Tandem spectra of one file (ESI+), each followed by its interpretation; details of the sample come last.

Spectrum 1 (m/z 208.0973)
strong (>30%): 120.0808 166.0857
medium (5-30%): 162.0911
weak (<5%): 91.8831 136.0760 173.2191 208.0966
[M+H]+ of C11H13NO3; best candidate, uncertain: N-acetylphenylalanine, CC(=O)NC(Cc1ccccc1)C(=O)O. Class: Carboxylic acids and derivatives. (p = 0.61). Retention 2789 s.
Chance of each structure for C11H13NO3 [M+H]+: N-acetylphenylalanine, CC(=O)NC(Cc1ccccc1)C(=O)O: 0.61; other: 0.39
Assigned peaks: 120.0808 C8H10N+ loss of C3H4O3; 162.0911 C10H12NO+ loss of CH2O2; 166.0857 C9H12NO2+ loss of C2H2O; 208.0966 precursor

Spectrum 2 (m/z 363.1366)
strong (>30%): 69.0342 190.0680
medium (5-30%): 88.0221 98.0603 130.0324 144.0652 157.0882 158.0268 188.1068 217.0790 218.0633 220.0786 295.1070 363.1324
C18H23N2O4S+; most likely C18H22N2O4S as [M+H]+. No structure assigned. (p = 0.75). Retention 2786 s.
Assigned peaks: 69.0342 C4H5O+; 88.0221 C3H6NS+; 98.0603 C5H8NO+; 130.0324 C5H8NOS+; 144.0652 C6H10NO3+; 158.0268 C6H8NO2S+; 188.1068 C12H14NO+; 190.0680 C11H12NS+; 217.0790 C12H13N2S+; 218.0633 C12H12NOS+; 220.0786 C12H14NOS+; 295.1070 C17H15N2O3+ loss of CH8OS; 363.1324 precursor

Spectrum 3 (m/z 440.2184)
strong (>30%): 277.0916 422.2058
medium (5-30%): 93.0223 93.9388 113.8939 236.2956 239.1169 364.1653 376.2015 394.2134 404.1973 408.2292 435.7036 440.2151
Ion formula probably C24H30N3O5+. (p = 0.75). Retention 2793 s.
Assigned peaks: 239.1169 C15H15N2O+; 364.1653 C21H22N3O3+ loss of C3H8O2; 376.2015 C23H26N3O2+ loss of CH2O2 + H2O; 394.2134 C23H28N3O3+ loss of CH2O2; 404.1973 C24H26N3O3+ loss of 2 H2O; 422.2058 C24H28N3O4+ loss of H2O; 440.2151 precursor

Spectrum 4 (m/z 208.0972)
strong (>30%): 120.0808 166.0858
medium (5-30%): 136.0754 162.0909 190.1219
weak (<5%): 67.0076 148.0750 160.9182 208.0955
[M+H]+ of C11H13NO3; best candidate, uncertain: N-acetylphenylalanine, CC(=O)NC(Cc1ccccc1)C(=O)O. (p = 0.61). Retention 2793 s.
Chance of each structure for C11H13NO3 [M+H]+: N-acetylphenylalanine, CC(=O)NC(Cc1ccccc1)C(=O)O: 0.61; other: 0.39
Assigned peaks: 120.0808 C8H10N+ loss of C3H4O3; 136.0754 C8H10NO+ loss of C3H4O2; 162.0909 C10H12NO+ loss of CH2O2; 166.0858 C9H12NO2+ loss of C2H2O; 208.0955 precursor

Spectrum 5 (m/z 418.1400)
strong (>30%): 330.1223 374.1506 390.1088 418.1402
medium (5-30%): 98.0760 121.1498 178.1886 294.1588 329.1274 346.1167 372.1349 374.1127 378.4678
C23H20N3O5+; most likely C23H19N3O5 as [M+H]+. No structure assigned. Class: Camptothecins. (p = 0.85). Retention 2803 s.
Chance of each structure for C23H19N3O5 [M+H]+: CCC1(O)C(=O)OCc2c1cc1n(c2=O)Cc2c-1nc1cc(C)c(N)c3c1c2C=CO3: 0.06; CCC1(O)C(=O)OCc2c1cc1n(c2=O)Cc2c-1nc1ccccc1c2C=CC(N)=O: 0.05; CCC1(O)C(=O)OCc2c1cc1n(c2=O)Cc2cc3cc(C=CC(N)=O)ccc3nc2-1: 0.04; CCC1(O)C(=O)OCc2c1cc1n(c2=O)Cc2cc3c(C=CC(N)=O)cccc3nc2-1: 0.03; other: 0.82
Assigned peaks: 329.1274 C21H17N2O2+ loss of C2H3NO3; 330.1223 C20H16N3O2+ loss of C3H4O3; 346.1167 C20H16N3O3+ loss of C3H4O2; 372.1349 C22H18N3O3+ loss of CH2O2; 374.1127 C21H16N3O4+ loss of C2H4O; 374.1506 C22H20N3O3+ loss of CO2; 390.1088 C21H16N3O5+ loss of C2H4; 418.1402 precursor

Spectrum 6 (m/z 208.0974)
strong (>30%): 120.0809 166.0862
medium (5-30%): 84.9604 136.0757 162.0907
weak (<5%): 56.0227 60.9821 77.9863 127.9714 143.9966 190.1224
[M+H]+ of C11H13NO3; best candidate, uncertain: N-acetylphenylalanine, CC(=O)NC(Cc1ccccc1)C(=O)O. (p = 0.61). Retention 2786 s.
Chance of each structure for C11H13NO3 [M+H]+: N-acetylphenylalanine, CC(=O)NC(Cc1ccccc1)C(=O)O: 0.61; other: 0.39
Assigned peaks: 120.0809 C8H10N+ loss of C3H4O3; 136.0757 C8H10NO+ loss of C3H4O2; 162.0907 C10H12NO+ loss of CH2O2; 166.0862 C9H12NO2+ loss of C2H2O

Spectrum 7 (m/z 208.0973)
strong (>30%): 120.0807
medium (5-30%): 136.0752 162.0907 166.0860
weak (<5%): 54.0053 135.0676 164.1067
[M+H]+ of C11H13NO3; best candidate, uncertain: N-acetylphenylalanine, CC(=O)NC(Cc1ccccc1)C(=O)O. Class: Carboxylic acids and derivatives. (p = 0.61). Retention 2796 s.
Chance of each structure for C11H13NO3 [M+H]+: N-acetylphenylalanine, CC(=O)NC(Cc1ccccc1)C(=O)O: 0.61; other: 0.39
Assigned peaks: 120.0807 C8H10N+ loss of C3H4O3; 136.0752 C8H10NO+ loss of C3H4O2; 162.0907 C10H12NO+ loss of CH2O2; 166.0860 C9H12NO2+ loss of C2H2O

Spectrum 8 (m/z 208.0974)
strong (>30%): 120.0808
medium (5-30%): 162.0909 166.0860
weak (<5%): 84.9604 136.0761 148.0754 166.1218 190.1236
[M+H]+ of C11H13NO3; best candidate, uncertain: N-acetylphenylalanine, CC(=O)NC(Cc1ccccc1)C(=O)O. (p = 0.61). Retention 2788 s.
Chance of each structure for C11H13NO3 [M+H]+: N-acetylphenylalanine, CC(=O)NC(Cc1ccccc1)C(=O)O: 0.61; other: 0.39
Assigned peaks: 120.0808 C8H10N+ loss of C3H4O3; 162.0909 C10H12NO+ loss of CH2O2; 166.0860 C9H12NO2+ loss of C2H2O

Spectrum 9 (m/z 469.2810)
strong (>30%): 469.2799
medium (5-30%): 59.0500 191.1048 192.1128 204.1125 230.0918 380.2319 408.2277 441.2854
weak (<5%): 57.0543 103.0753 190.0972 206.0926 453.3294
Precursor loses CO to 441.2854. By mass alone: 59.0500 C3H7O+. Retention 2801 s.

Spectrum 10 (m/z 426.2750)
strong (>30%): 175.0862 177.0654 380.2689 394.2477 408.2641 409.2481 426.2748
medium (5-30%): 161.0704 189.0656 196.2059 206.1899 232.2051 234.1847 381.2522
Precursor loses NH3 to 409.2481, H2O to 408.2641, CH4O to 394.2477, CH2O2 to 380.2689. Tentative formulas, best first: C25H36N3O3+, score 0.88. If right, neutral C25H35N3O3, [M+H]+. Under C25H36N3O3+: fragments: 409.2481 C25H33N2O3+, 408.2641 C25H34N3O2+, 394.2477 C24H32N3O2+, 381.2522 C24H33N2O2+, 380.2689 C24H34N3O+, 234.1847 C15H24NO+, 232.2051 C16H26N+, 206.1899 C14H24N+, 196.2059 C13H26N+, 189.0656 C10H9N2O2+, 177.0654 C9H9N2O2+, 175.0862 C10H11N2O+, 161.0704 C9H9N2O+. Retention 2799 s.

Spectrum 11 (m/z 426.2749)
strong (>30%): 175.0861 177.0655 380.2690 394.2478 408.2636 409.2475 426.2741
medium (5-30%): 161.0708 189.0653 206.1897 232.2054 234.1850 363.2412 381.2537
Precursor loses NH3 to 409.2475, H2O to 408.2636, CH4O to 394.2478, CH2O2 to 380.2690. Tentative formulas, best first: C25H36N3O3+, score 0.88. If right, neutral C25H35N3O3, [M+H]+. Under C25H36N3O3+: peaks explained: 409.2475 C25H33N2O3+, 408.2636 C25H34N3O2+, 394.2478 C24H32N3O2+, 381.2537 C24H33N2O2+, 380.2690 C24H34N3O+, 363.2412 C24H31N2O+, 234.1850 C15H24NO+, 232.2054 C16H26N+, 206.1897 C14H24N+, 189.0653 C10H9N2O2+, 177.0655 C9H9N2O2+, 175.0861 C10H11N2O+, 161.0708 C9H9N2O+. Retention 2801 s.

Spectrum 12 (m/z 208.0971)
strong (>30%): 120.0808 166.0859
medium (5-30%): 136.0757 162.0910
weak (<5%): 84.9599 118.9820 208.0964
[M+H]+ of C11H13NO3; best candidate, uncertain: N-acetylphenylalanine, CC(=O)NC(Cc1ccccc1)C(=O)O. Class: Carboxylic acids and derivatives. (p = 0.61). Retention 2798 s.
Chance of each structure for C11H13NO3 [M+H]+: N-acetylphenylalanine, CC(=O)NC(Cc1ccccc1)C(=O)O: 0.61; other: 0.39
Assigned peaks: 120.0808 C8H10N+ loss of C3H4O3; 136.0757 C8H10NO+ loss of C3H4O2; 162.0910 C10H12NO+ loss of CH2O2; 166.0859 C9H12NO2+ loss of C2H2O; 208.0964 precursor

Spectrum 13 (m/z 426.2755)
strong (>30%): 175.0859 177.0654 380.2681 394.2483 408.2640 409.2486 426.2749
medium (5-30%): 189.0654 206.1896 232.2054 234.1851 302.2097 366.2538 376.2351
Precursor loses NH3 to 409.2486, H2O to 408.2640, CH4O to 394.2483, CH2O2 to 380.2681. Tentative formulas, best first: C25H36N3O3+, score 0.86. If right, neutral C25H35N3O3, [M+H]+. Under C25H36N3O3+: main product ions: 409.2486 C25H33N2O3+, 408.2640 C25H34N3O2+, 394.2483 C24H32N3O2+, 380.2681 C24H34N3O+, 376.2351 C24H30N3O+, 366.2538 C23H32N3O+, 302.2097 C19H28NO2+, 234.1851 C15H24NO+, 232.2054 C16H26N+, 206.1896 C14H24N+, 189.0654 C10H9N2O2+, 177.0654 C9H9N2O2+, 175.0859 C10H11N2O+. Retention 2795 s.

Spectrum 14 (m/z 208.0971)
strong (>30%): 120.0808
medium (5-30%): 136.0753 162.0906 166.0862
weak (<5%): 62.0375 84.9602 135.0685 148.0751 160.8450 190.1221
[M+H]+ of C11H13NO3; best candidate, uncertain: N-acetylphenylalanine, CC(=O)NC(Cc1ccccc1)C(=O)O. (p = 0.61). Retention 2801 s.
Chance of each structure for C11H13NO3 [M+H]+: N-acetylphenylalanine, CC(=O)NC(Cc1ccccc1)C(=O)O: 0.61; other: 0.39
Assigned peaks: 120.0808 C8H10N+ loss of C3H4O3; 136.0753 C8H10NO+ loss of C3H4O2; 162.0906 C10H12NO+ loss of CH2O2; 166.0862 C9H12NO2+ loss of C2H2O

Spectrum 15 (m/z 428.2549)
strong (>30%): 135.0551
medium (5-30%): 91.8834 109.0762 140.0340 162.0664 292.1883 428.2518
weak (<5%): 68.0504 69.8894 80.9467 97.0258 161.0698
Ion formula probably C24H34N3O4+. (p = 0.53). Retention 2785 s.
Assigned peaks: 109.0762 C6H9N2+; 135.0551 C7H7N2O+; 140.0340 C6H6NO3+; 161.0698 C9H9N2O+; 162.0664 C8H8N3O+; 292.1883 C17H26NO3+; 428.2518 precursor

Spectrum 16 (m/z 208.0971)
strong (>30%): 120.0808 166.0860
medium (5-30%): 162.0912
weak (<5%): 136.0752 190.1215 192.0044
[M+H]+ of C11H13NO3; best candidate, uncertain: N-acetylphenylalanine, CC(=O)NC(Cc1ccccc1)C(=O)O. (p = 0.61). Retention 2794 s.
Chance of each structure for C11H13NO3 [M+H]+: N-acetylphenylalanine, CC(=O)NC(Cc1ccccc1)C(=O)O: 0.61; other: 0.39
Assigned peaks: 120.0808 C8H10N+ loss of C3H4O3; 136.0752 C8H10NO+ loss of C3H4O2; 162.0912 C10H12NO+ loss of CH2O2; 166.0860 C9H12NO2+ loss of C2H2O

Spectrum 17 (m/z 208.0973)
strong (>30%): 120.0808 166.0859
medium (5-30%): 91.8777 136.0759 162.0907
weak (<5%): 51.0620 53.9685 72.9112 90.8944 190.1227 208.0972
[M+H]+ of C11H13NO3; best candidate, uncertain: N-acetylphenylalanine, CC(=O)NC(Cc1ccccc1)C(=O)O. (p = 0.61). Retention 2792 s.
Chance of each structure for C11H13NO3 [M+H]+: N-acetylphenylalanine, CC(=O)NC(Cc1ccccc1)C(=O)O: 0.61; other: 0.39
Assigned peaks: 120.0808 C8H10N+ loss of C3H4O3; 136.0759 C8H10NO+ loss of C3H4O2; 162.0907 C10H12NO+ loss of CH2O2; 166.0859 C9H12NO2+ loss of C2H2O; 208.0972 precursor

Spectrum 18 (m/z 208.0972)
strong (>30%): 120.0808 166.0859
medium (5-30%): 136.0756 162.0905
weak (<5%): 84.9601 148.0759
[M+H]+ of C11H13NO3; best candidate, uncertain: N-acetylphenylalanine, CC(=O)NC(Cc1ccccc1)C(=O)O. Class: Carboxylic acids and derivatives. (p = 0.61). Retention 2790 s.
Chance of each structure for C11H13NO3 [M+H]+: N-acetylphenylalanine, CC(=O)NC(Cc1ccccc1)C(=O)O: 0.61; other: 0.39
Assigned peaks: 120.0808 C8H10N+ loss of C3H4O3; 136.0756 C8H10NO+ loss of C3H4O2; 162.0905 C10H12NO+ loss of CH2O2; 166.0859 C9H12NO2+ loss of C2H2O

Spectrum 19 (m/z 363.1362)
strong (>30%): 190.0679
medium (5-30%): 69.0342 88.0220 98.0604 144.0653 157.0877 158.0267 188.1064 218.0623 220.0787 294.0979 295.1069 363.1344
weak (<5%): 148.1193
C18H23N2O4S+; most likely C18H22N2O4S as [M+H]+. No structure assigned. (p = 0.74). Retention 2790 s.
Assigned peaks: 69.0342 C4H5O+; 88.0220 C3H6NS+; 98.0604 C5H8NO+; 144.0653 C6H10NO3+; 158.0267 C6H8NO2S+; 188.1064 C12H14NO+; 190.0679 C11H12NS+; 218.0623 C12H12NOS+; 220.0787 C12H14NOS+; 295.1069 C17H15N2O3+ loss of CH8OS; 363.1344 precursor

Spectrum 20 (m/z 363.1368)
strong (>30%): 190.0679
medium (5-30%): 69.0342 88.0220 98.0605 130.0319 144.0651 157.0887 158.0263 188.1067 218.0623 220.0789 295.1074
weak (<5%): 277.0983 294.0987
C18H23N2O4S+; most likely C18H22N2O4S as [M+H]+. No structure assigned. (p = 0.75). Retention 2784 s.
Assigned peaks: 69.0342 C4H5O+; 88.0220 C3H6NS+; 98.0605 C5H8NO+; 130.0319 C5H8NOS+; 144.0651 C6H10NO3+; 158.0263 C6H8NO2S+; 188.1067 C12H14NO+; 190.0679 C11H12NS+; 218.0623 C12H12NOS+; 220.0789 C12H14NOS+; 295.1074 C17H15N2O3+ loss of CH8OS

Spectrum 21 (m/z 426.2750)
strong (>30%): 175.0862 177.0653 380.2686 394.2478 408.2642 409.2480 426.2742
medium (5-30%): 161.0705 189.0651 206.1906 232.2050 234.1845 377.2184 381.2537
Precursor loses NH3 to 409.2480, H2O to 408.2642, CH4O to 394.2478, CH2O2 to 380.2686. Tentative formulas, best first: C25H36N3O3+, score 0.87; C23H37N3NaO3+, score 0.12. If right, neutral C25H35N3O3, [M+H]+. Under C25H36N3O3+: fragments: 409.2480 C25H33N2O3+, 408.2642 C25H34N3O2+, 394.2478 C24H32N3O2+, 381.2537 C24H33N2O2+, 380.2686 C24H34N3O+, 377.2184 C24H29N2O2+, 234.1845 C15H24NO+, 232.2050 C16H26N+, 206.1906 C14H24N+, 189.0651 C10H9N2O2+, 177.0653 C9H9N2O2+, 175.0862 C10H11N2O+, 161.0705 C9H9N2O+. Retention 2798 s.

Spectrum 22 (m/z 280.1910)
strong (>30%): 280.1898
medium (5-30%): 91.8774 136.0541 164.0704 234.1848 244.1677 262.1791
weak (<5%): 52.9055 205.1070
Ion formula probably C16H26NO3+. (p = 0.88). Retention 2783 s.
Chance of each structure for C16H25NO3 [M+H]+: Serratine, CC1(O)CC(O)C23CCCN4CCCC42C(=O)CC3C1: 0.12; CC1CC(O)C23CCCN4CCCC42C(=O)CC3C1O: 0.11; CC1CC2C(=O)CC3CCCN4CCC(O)C2(O)C34C1: 0.08; other: 0.69
Assigned peaks: 164.0704 C9H10NO2+; 234.1848 C15H24NO+ loss of CH2O2; 244.1677 C16H22NO+ loss of 2 H2O; 262.1791 C16H24NO2+ loss of H2O; 280.1898 precursor

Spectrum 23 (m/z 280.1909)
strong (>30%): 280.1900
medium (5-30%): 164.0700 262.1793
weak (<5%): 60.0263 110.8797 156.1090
C16H26NO3+; most likely C16H25NO3 as [M+H]+. No structure assigned. (p = 0.80). Retention 2785 s.
Chance of each structure for C16H25NO3 [M+H]+: CC1CC(O)C23CCCN4CCCC42C(=O)CC3C1O: 0.05; CC1CC(O)C2(CCCN3CCCC32)C2CC(=O)OC12: 0.05; CCCCC(O)(CC)CN(C)c1ccc(C(=O)O)cc1 (in silico): 0.05; CC1CC2(O)C(O)C(=O)C3CCCN4CCCC2C34C1: 0.03; other: 0.82
Assigned peaks: 164.0700 C9H10NO2+; 262.1793 C16H24NO2+ loss of H2O; 280.1900 precursor

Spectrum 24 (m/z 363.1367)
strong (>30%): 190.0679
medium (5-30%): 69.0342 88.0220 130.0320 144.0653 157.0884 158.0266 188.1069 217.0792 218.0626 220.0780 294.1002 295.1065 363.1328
C18H23N2O4S+; most likely C18H22N2O4S as [M+H]+. No structure assigned. (p = 0.75). Retention 2787 s.
Assigned peaks: 69.0342 C4H5O+; 88.0220 C3H6NS+; 130.0320 C5H8NOS+; 144.0653 C6H10NO3+; 158.0266 C6H8NO2S+; 188.1069 C12H14NO+; 190.0679 C11H12NS+; 217.0792 C12H13N2S+; 218.0626 C12H12NOS+; 220.0780 C12H14NOS+; 295.1065 C17H15N2O3+ loss of CH8OS; 363.1328 precursor

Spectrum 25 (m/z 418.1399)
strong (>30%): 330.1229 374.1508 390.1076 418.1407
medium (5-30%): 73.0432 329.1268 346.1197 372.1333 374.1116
C23H20N3O5+; most likely C23H19N3O5 as [M+H]+. No structure assigned. Class: Camptothecins. (p = 0.86). Retention 2802 s.
Chance of each structure for C23H19N3O5 [M+H]+: CCC1(O)C(=O)OCc2c1cc1n(c2=O)Cc2c-1nc1cc(C)c(N)c3c1c2C=CO3: 0.06; CCC1(O)C(=O)OCc2c1cc1n(c2=O)Cc2c-1nc1ccccc1c2C=CC(N)=O: 0.05; CCC1(O)C(=O)OCc2c1cc1n(c2=O)Cc2cc3cc(C=CC(N)=O)ccc3nc2-1: 0.04; CCC1(O)C(=O)OCc2c1cc1n(c2=O)Cc2cc3c(C=CC(N)=O)cccc3nc2-1: 0.03; other: 0.82
Assigned peaks: 329.1268 C21H17N2O2+ loss of C2H3NO3; 330.1229 C20H16N3O2+ loss of C3H4O3; 346.1197 C20H16N3O3+ loss of C3H4O2; 372.1333 C22H18N3O3+ loss of CH2O2; 374.1116 C21H16N3O4+ loss of C2H4O; 374.1508 C22H20N3O3+ loss of CO2; 390.1076 C21H16N3O5+ loss of C2H4; 418.1407 precursor

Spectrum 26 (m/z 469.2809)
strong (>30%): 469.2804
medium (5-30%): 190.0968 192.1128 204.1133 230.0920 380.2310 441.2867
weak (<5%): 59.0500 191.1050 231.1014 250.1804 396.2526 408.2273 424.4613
Precursor loses CO to 441.2867. By mass alone: 59.0500 C3H7O+. Retention 2802 s.

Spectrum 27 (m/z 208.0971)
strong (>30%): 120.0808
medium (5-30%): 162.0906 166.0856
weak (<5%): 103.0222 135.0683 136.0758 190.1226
[M+H]+ of C11H13NO3; best candidate, uncertain: N-acetylphenylalanine, CC(=O)NC(Cc1ccccc1)C(=O)O. (p = 0.61). Retention 2797 s.
Chance of each structure for C11H13NO3 [M+H]+: N-acetylphenylalanine, CC(=O)NC(Cc1ccccc1)C(=O)O: 0.61; other: 0.39
Assigned peaks: 120.0808 C8H10N+ loss of C3H4O3; 136.0758 C8H10NO+ loss of C3H4O2; 162.0906 C10H12NO+ loss of CH2O2; 166.0856 C9H12NO2+ loss of C2H2O

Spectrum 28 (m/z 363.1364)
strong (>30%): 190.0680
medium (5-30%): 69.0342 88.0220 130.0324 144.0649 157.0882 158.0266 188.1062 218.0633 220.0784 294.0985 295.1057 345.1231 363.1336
C18H23N2O4S+; most likely C18H22N2O4S as [M+H]+. No structure assigned. (p = 0.74). Retention 2788 s.
Assigned peaks: 69.0342 C4H5O+; 88.0220 C3H6NS+; 130.0324 C5H8NOS+; 144.0649 C6H10NO3+; 158.0266 C6H8NO2S+; 188.1062 C12H14NO+; 190.0680 C11H12NS+; 218.0633 C12H12NOS+; 220.0784 C12H14NOS+; 295.1057 C17H15N2O3+ loss of CH8OS; 345.1231 C18H21N2O3S+ loss of H2O; 363.1336 precursor

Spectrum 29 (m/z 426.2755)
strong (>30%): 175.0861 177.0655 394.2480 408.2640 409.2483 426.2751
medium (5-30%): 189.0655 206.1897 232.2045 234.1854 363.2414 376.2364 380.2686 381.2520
Precursor loses NH3 to 409.2483, H2O to 408.2640, CH4O to 394.2480, CH2O2 to 380.2686. Tentative formulas, best first: C25H36N3O3+, score 0.86. If right, neutral C25H35N3O3, [M+H]+. Under C25H36N3O3+: assigned ions: 409.2483 C25H33N2O3+, 408.2640 C25H34N3O2+, 394.2480 C24H32N3O2+, 381.2520 C24H33N2O2+, 380.2686 C24H34N3O+, 376.2364 C24H30N3O+, 363.2414 C24H31N2O+, 234.1854 C15H24NO+, 232.2045 C16H26N+, 206.1897 C14H24N+, 189.0655 C10H9N2O2+, 177.0655 C9H9N2O2+, 175.0861 C10H11N2O+. Retention 2797 s.

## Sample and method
Organism or sample type: Streptomyces coelicolor
Instrument: Diones UltiMate 3000
Preparation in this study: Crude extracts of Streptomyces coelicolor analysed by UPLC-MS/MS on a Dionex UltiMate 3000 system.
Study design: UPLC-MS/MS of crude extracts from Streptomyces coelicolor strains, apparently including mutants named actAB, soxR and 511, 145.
Study: Streptomyces data August 2019
